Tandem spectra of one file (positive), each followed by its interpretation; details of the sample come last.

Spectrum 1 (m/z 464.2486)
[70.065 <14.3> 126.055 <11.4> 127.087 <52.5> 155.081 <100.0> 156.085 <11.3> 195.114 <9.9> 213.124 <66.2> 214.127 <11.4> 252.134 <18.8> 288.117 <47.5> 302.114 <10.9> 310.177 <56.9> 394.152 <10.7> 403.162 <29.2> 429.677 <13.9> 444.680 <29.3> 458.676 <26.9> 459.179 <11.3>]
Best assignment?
Likely NCC(=O)N1CCCC1C(=O)N1CCCC1C(=O)N1CCCC1C(=O)N1CCCC1C(=O)O or a close isomer (C22H33N5O6, [M+H]+). Likely class: Polypeptides. (p = 0.76). RT 1.7 min.
Ranked candidates for C22H33N5O6 [M+H]+: NCC(=O)N1CCCC1C(=O)N1CCCC1C(=O)N1CCCC1C(=O)N1CCCC1C(=O)O: 0.76 | other: 0.24
Assigned peaks: 70.065 = C4H8N+ | 126.055 = C6H8NO2+ | 127.087 = C6H11N2O+ | 155.081 = C7H11N2O2+ | 195.114 = C10H15N2O2+ | 213.124 = C10H17N2O3+ | 310.177 = C15H24N3O4+ loss of C7H10N2O2

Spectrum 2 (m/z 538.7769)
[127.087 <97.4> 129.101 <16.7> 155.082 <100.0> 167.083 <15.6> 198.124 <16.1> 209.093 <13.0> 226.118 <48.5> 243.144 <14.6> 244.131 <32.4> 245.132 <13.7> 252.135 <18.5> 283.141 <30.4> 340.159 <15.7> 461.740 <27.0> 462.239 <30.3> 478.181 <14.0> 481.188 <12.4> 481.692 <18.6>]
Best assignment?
No annotation. RT 1.7 min.

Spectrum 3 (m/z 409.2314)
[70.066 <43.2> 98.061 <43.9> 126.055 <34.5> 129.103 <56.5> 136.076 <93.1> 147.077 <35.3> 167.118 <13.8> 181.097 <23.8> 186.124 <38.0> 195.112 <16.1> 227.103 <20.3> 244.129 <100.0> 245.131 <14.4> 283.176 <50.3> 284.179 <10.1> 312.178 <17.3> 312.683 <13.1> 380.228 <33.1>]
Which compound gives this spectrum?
Small ions: 70.066 C4H8N+. RT 1.7 min.

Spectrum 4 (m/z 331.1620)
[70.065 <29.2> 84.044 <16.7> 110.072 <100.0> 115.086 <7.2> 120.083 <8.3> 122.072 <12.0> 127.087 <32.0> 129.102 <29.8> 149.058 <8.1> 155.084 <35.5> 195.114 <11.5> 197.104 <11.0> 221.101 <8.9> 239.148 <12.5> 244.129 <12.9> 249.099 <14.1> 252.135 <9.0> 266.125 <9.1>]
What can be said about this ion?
Small ions: 115.086 C5H11N2O+, 70.065 C4H8N+. RT 1.8 min.

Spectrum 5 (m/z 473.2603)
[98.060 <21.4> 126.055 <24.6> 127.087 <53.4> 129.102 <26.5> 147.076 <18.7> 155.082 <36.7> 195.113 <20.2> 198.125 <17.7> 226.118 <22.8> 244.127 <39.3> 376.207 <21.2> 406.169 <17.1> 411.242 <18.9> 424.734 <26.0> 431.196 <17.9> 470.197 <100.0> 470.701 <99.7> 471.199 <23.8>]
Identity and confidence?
Small ions: 147.076 C5H11N2O3+. RT 1.8 min.

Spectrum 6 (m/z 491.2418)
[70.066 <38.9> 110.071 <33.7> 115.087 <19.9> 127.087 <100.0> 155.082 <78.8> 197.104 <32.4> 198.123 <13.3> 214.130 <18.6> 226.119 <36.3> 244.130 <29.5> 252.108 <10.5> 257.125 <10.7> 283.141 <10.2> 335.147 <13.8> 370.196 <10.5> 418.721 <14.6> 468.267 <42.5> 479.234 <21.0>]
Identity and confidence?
Small ions: 115.087 C5H11N2O+, 70.066 C4H8N+. RT 1.8 min.

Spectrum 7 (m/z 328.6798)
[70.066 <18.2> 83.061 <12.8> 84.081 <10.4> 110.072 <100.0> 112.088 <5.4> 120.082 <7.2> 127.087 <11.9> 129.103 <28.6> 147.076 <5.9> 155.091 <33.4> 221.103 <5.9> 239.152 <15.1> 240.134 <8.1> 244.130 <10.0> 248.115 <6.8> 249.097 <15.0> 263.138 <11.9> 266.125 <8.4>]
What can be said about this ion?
Small ions: 84.081 C5H10N+, 70.066 C4H8N+. RT 1.8 min.

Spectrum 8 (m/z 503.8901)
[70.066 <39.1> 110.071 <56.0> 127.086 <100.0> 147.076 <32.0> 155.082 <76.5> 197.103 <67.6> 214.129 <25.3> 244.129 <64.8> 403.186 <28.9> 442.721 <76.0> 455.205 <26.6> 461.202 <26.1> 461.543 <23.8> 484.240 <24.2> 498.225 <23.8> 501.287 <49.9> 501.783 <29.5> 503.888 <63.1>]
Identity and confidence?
Small ions: 147.076 C5H11N2O3+, 70.066 C4H8N+. RT 1.9 min.

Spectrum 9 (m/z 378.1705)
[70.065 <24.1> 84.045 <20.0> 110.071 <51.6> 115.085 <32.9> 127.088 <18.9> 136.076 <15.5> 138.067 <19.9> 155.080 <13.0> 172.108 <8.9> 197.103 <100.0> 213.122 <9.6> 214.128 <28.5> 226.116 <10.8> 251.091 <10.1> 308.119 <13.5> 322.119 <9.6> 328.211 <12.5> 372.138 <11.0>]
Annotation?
Small ions: 115.085 C5H11N2O+, 70.065 C4H8N+. RT 1.9 min.

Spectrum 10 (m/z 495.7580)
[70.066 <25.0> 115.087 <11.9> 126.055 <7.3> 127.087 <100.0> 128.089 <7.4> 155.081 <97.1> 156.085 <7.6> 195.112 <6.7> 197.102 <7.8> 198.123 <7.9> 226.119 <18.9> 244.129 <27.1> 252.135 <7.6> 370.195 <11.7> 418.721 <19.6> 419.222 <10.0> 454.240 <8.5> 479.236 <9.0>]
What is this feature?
Small ions: 115.087 C5H11N2O+, 70.066 C4H8N+. RT 1.9 min.

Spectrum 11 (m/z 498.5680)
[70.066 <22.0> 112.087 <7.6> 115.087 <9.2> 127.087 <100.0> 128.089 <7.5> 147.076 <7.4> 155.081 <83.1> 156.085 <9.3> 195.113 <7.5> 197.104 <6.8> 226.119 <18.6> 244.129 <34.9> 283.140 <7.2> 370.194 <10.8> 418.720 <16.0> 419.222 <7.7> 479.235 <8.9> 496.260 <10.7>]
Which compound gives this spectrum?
Small ions: 115.087 C5H11N2O+, 70.066 C4H8N+. RT 1.9 min.

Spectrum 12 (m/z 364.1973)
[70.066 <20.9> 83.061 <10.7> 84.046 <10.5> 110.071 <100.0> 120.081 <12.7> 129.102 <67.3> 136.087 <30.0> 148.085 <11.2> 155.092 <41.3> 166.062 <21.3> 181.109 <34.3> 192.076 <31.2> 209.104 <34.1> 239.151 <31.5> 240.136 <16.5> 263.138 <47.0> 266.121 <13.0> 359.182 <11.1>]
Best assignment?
Small ions: 84.046 C4H6NO+, 70.066 C4H8N+. RT 2.0 min.

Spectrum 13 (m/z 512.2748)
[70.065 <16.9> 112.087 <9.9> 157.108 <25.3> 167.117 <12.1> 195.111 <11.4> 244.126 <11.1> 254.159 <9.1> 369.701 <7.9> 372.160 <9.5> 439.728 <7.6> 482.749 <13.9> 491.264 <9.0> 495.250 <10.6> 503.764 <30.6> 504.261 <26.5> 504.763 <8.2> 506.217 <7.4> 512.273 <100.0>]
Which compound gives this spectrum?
Ion formula probably C23H38N5O8+. Another ion of the same compound would help confirm this. (p = 0.57). RT 2.1 min.
Assigned peaks: 70.065 = C4H8N+ | 112.087 = C5H10N3+ | 157.108 = C6H13N4O+ | 244.126 = C5H18N5O6+ | 254.159 = C10H24NO6+ | 495.250 = C23H35N4O8+ loss of NH3 | 512.273 = C23H38N5O8+ precursor

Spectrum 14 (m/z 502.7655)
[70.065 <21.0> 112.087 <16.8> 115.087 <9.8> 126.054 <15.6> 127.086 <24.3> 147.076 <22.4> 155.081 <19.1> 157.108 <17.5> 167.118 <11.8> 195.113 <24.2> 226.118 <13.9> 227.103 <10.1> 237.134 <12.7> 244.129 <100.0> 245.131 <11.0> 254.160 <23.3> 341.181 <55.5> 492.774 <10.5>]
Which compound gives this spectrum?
Small ions: 115.087 C5H11N2O+, 70.065 C4H8N+. RT 2.1 min.

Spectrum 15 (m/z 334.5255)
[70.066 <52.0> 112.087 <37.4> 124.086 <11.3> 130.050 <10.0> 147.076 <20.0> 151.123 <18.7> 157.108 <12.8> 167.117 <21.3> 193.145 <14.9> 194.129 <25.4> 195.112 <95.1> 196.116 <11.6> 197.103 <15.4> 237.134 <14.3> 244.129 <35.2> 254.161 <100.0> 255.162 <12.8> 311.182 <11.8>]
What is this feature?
Small ions: 70.066 C4H8N+. RT 2.1 min.

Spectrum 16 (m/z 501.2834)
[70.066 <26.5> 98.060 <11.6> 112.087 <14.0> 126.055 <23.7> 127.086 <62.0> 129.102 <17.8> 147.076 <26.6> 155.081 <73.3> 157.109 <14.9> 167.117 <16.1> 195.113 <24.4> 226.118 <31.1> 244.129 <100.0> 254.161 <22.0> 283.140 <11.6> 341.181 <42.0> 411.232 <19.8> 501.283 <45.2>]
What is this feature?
Small ions: 70.066 C4H8N+. RT 2.1 min.

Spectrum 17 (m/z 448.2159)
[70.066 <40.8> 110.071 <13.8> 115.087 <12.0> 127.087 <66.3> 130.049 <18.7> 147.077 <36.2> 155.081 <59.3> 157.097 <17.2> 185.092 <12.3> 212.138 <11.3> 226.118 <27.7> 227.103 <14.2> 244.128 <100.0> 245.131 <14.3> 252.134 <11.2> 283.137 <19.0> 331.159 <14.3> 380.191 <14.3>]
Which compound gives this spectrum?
Small ions: 115.087 C5H11N2O+, 70.066 C4H8N+. RT 2.1 min.

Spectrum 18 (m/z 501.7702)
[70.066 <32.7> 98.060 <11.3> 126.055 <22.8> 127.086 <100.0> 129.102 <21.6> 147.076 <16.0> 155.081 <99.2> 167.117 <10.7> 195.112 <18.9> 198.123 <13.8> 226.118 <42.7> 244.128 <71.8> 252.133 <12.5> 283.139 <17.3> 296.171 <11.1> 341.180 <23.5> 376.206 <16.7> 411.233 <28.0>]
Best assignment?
Small ions: 147.076 C5H11N2O3+, 70.066 C4H8N+. RT 2.2 min.

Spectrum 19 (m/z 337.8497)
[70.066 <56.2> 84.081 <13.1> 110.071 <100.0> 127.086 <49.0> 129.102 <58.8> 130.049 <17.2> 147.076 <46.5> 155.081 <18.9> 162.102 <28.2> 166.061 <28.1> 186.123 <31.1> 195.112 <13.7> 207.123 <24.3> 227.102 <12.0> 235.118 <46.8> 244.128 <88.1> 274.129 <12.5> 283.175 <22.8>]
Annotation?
Small ions: 84.081 C5H10N+, 70.066 C4H8N+. RT 2.2 min.

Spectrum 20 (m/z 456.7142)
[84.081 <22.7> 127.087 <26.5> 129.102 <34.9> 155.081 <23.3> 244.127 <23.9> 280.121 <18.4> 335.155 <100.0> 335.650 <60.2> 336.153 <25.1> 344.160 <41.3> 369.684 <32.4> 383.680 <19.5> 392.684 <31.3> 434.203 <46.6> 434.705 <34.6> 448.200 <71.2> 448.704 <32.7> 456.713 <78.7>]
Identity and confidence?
Small ions: 84.081 C5H10N+. RT 2.2 min.

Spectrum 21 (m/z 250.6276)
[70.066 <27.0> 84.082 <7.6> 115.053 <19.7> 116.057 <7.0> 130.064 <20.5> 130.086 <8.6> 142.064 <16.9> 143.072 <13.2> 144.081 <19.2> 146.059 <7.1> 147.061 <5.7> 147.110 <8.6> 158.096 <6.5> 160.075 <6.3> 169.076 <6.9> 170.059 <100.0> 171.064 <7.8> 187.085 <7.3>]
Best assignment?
No annotation. RT 2.3 min.

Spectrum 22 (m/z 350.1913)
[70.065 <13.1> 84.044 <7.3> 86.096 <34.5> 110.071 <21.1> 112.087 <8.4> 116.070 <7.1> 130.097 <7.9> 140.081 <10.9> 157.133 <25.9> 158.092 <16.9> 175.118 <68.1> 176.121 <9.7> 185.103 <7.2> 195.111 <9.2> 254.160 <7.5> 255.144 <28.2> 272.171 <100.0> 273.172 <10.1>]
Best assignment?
Small ions: 130.097 C5H12N3O+, 116.070 C5H10NO2+, 86.096 C5H12N+, 70.065 C4H8N+. Ranked ion formulas (unconfirmed): C18H28N3O2S+, score 0.20. RT 2.3 min.

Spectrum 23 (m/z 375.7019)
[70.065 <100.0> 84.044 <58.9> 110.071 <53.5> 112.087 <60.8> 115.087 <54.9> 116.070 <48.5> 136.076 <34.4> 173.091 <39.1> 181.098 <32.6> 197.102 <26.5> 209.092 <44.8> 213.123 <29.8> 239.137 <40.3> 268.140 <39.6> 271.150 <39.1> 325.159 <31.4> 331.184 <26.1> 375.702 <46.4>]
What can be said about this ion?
Small ions: 116.070 C5H10NO2+, 115.087 C5H11N2O+, 70.065 C4H8N+. RT 2.3 min.

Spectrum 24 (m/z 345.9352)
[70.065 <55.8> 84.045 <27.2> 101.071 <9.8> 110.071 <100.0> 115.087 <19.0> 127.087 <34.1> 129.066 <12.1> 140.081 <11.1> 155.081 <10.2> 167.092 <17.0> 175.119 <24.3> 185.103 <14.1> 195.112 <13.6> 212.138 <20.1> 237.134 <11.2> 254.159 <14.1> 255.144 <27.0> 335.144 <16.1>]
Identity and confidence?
Small ions: 115.087 C5H11N2O+, 101.071 C4H9N2O+, 70.065 C4H8N+. RT 2.3 min.

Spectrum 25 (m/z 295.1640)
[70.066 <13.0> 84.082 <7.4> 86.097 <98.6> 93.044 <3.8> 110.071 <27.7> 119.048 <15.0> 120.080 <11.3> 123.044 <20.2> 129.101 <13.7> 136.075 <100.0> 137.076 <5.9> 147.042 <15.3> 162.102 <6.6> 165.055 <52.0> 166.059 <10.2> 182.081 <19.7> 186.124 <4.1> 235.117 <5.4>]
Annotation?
[M+H]+ of C15H22N2O4; a weak lead is H-Leu-Tyr-OH, CC(C)CC(N)C(=O)NC(Cc1ccc(O)cc1)C(=O)O or something close to it. Likely class: Carboxylic acids and derivatives. (p = 0.56). RT 2.3 min.
Ranked candidates for C15H22N2O4 [M+H]+: H-Leu-Tyr-OH, CC(C)CC(N)C(=O)NC(Cc1ccc(O)cc1)C(=O)O: 0.56 | Ile-Tyr, CCC(C)C(N)C(=O)NC(Cc1ccc(O)cc1)C(=O)O: 0.09 | other: 0.35
Assigned peaks: 70.066 = C4H8N+ | 84.082 = C5H10N+ | 86.097 = C5H12N+ | 119.048 = C8H7O+ loss of C7H16N2O3 | 120.080 = C8H10N+ loss of C7H13NO4 | 123.044 = C7H7O2+ loss of C8H16N2O2 | 136.075 = C8H10NO+ loss of C7H13NO3 | 147.042 = C4H7N2O4+ loss of C11H16 | 165.055 = C9H9O3+ loss of C6H14N2O | 182.081 = C9H12NO3+ loss of C6H11NO

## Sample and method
Source: Homo sapiens
Acquired on: maXis
Preparation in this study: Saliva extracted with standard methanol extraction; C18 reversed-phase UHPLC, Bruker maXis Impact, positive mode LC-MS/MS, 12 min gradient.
Time: time point 7
Material: saliva
Extract: methanol
Title: SEED - Saliva Metabolomics
